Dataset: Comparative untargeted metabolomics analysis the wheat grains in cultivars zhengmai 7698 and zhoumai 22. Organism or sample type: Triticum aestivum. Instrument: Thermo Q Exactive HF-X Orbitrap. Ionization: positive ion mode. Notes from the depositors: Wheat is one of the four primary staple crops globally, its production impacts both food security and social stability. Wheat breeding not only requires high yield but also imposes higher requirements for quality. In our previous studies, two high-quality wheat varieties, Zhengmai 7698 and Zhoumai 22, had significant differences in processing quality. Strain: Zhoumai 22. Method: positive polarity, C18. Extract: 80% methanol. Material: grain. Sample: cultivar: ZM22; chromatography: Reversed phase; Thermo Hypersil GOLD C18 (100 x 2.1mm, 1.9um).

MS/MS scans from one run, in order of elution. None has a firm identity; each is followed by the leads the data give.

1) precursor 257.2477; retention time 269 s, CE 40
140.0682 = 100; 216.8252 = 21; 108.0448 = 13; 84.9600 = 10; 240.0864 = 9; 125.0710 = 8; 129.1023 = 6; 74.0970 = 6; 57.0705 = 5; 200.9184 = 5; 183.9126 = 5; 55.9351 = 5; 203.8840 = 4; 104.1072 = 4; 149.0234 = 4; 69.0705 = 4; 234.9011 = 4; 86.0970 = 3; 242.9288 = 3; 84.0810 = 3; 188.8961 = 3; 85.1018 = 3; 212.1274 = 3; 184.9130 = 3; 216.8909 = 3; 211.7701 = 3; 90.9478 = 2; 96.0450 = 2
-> By mass alone: 57.0705 C4H9+. The spectrum may be mixed.

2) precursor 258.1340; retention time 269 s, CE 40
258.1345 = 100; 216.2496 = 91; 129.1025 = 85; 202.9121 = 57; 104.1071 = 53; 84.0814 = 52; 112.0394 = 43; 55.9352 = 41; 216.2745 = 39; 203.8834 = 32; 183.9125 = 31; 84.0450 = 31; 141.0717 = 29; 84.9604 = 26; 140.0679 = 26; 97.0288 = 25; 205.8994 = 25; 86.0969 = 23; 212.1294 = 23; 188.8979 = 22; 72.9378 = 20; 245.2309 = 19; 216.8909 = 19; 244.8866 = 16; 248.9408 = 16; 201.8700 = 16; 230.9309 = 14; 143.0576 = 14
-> Tentative composition C12H20NO5+. May be an in-source fragment. Much of the strong signal is not assigned to this ion. The spectrum may be mixed.

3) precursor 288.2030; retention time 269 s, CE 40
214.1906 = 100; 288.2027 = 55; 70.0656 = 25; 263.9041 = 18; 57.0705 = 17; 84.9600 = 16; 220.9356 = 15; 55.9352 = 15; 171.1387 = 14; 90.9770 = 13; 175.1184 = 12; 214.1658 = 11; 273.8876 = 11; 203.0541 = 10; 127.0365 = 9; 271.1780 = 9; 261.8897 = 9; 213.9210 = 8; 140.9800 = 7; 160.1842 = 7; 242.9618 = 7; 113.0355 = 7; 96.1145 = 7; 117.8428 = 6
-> Tentative composition C12H26N5O3+. This scan alone may not settle the call. The spectrum may be mixed.
